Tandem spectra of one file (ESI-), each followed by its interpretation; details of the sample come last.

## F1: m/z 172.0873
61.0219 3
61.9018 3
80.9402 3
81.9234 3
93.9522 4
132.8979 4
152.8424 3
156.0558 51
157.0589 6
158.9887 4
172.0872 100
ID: Ion C10H10N3-, likely [M-H]- of C10H11N3; structure open. This scan alone may not settle the call. Confidence 0.87. Elutes at 0.0 min. Collision energy 35.
Peak formulas, by exact mass: 156.0558: C9H6N3- (loss of CH4) | 172.0872: C10H10N3- precursor

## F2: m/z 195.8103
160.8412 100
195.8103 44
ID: Likely inorganic or metal-containing ion. Confidence 0.80. Elutes at 0.3 min. Collision energy 35.

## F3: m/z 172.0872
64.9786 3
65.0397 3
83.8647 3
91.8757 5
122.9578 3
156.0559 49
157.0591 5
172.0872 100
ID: Ion formula probably C10H10N3-. Confidence 0.60. Elutes at 0.4 min. Collision energy 35.
Peak formulas, by exact mass: 65.0397: C5H5- | 156.0559: C9H6N3- (loss of CH4) | 172.0872: C10H10N3- precursor
Possible structures for C10H11N3 [M-H]- (probability): 2,4,6-Trimethyl-1,4-dihydropyridine-3,5-dicarbonitrile, CC1=C(C#N)C(C)C(C#N)=C(C)N1, p=0.12 | not listed, p=0.88

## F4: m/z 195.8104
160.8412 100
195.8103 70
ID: Likely inorganic or metal-containing ion. Confidence 0.80. Elutes at 0.5 min. Collision energy 35.

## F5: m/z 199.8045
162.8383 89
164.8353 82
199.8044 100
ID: Likely inorganic or metal-containing ion. Confidence 0.80. Elutes at 0.5 min. Collision energy 35.

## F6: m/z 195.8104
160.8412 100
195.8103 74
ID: Likely inorganic or metal-containing ion. Confidence 0.80. Elutes at 0.7 min. Collision energy 35.

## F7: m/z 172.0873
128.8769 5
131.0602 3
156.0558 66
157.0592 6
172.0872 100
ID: Ion formula probably C10H10N3-. Confidence 0.60. Elutes at 0.8 min. Collision energy 35.
Peak formulas, by exact mass: 156.0558: C9H6N3- (loss of CH4) | 172.0872: C10H10N3- precursor
Possible structures for C10H11N3 [M-H]- (probability): 2,4,6-Trimethyl-1,4-dihydropyridine-3,5-dicarbonitrile, CC1=C(C#N)C(C)C(C#N)=C(C)N1, p=0.12 | not listed, p=0.88

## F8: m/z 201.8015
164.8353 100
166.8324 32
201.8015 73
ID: Likely inorganic or metal-containing ion. Confidence 0.80. Elutes at 0.9 min. Collision energy 35.

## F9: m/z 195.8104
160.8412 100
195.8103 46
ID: Likely inorganic or metal-containing ion. Confidence 0.80. Elutes at 0.9 min. Collision energy 35.

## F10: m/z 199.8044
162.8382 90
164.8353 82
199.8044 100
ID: Likely inorganic or metal-containing ion. This scan alone may not settle the call. Confidence 0.78. Elutes at 0.9 min. Collision energy 35.

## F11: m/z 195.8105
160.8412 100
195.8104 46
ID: Likely inorganic or metal-containing ion. Confidence 0.80. Elutes at 1.3 min. Collision energy 35.

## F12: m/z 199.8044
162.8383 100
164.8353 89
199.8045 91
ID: Likely inorganic or metal-containing ion. This scan alone may not settle the call. Confidence 0.78. Elutes at 1.3 min. Collision energy 35.

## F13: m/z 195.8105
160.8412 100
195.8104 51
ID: Likely inorganic or metal-containing ion. Confidence 0.80. Elutes at 1.6 min. Collision energy 35.

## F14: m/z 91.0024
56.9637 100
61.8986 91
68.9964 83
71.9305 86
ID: Likely inorganic or metal-containing ion. Confidence 0.65. Elutes at 1.6 min. Collision energy 35.

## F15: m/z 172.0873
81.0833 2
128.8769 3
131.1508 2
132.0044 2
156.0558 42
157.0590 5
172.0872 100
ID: Ion formula probably C10H10N3-. Confidence 0.60. Elutes at 1.7 min. Collision energy 35.
Peak formulas, by exact mass: 156.0558: C9H6N3- (loss of CH4) | 172.0872: C10H10N3- precursor
Possible structures for C10H11N3 [M-H]- (probability): 2,4,6-Trimethyl-1,4-dihydropyridine-3,5-dicarbonitrile, CC1=C(C#N)C(C)C(C#N)=C(C)N1, p=0.12 | not listed, p=0.88

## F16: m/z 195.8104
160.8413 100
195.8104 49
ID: Likely inorganic or metal-containing ion. Confidence 0.80. Elutes at 1.7 min. Collision energy 35.

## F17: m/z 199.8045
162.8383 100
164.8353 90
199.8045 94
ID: Likely inorganic or metal-containing ion. This scan alone may not settle the call. Confidence 0.78. Elutes at 1.8 min. Collision energy 35.

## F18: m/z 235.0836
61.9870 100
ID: Likely inorganic or metal-containing ion. This scan alone may not settle the call. Confidence 0.78. Elutes at 1.9 min. Collision energy 35.

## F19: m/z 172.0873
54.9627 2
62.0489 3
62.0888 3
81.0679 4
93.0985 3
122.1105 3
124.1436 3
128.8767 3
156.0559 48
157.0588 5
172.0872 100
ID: Ion formula probably C10H10N3-. Confidence 0.60. Elutes at 1.9 min. Collision energy 35.
Peak formulas, by exact mass: 156.0559: C9H6N3- (loss of CH4) | 172.0872: C10H10N3- precursor
Possible structures for C10H11N3 [M-H]- (probability): 2,4,6-Trimethyl-1,4-dihydropyridine-3,5-dicarbonitrile, CC1=C(C#N)C(C)C(C#N)=C(C)N1, p=0.12 | not listed, p=0.88

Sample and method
Acquired on: Thermo Q Exactive Orbitrap
Run type: pooled QC
Method: HILIC, negative ion mode
This injection: material: Eye tissue; sample source: Tectum; chromatography: HILIC; Thermo Accucore Amide HILIC (150 x 2.1mm, 2.6um)
Study: Metabolomic analysis of Axon Regeneration in Xenopus laevis Tectum
